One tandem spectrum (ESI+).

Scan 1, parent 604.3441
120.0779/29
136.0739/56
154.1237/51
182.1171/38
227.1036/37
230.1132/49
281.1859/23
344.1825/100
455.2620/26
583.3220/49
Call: Low-mass fragments fit 154.1237 C9H16NO+. Observed at 203 s.

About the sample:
Source: Escherichia coli
MS platform: maXis 4G
Study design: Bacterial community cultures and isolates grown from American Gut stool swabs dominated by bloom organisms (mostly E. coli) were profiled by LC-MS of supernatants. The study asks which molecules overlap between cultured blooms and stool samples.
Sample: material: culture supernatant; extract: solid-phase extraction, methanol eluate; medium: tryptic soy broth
Data set: AMG Bloom Attack
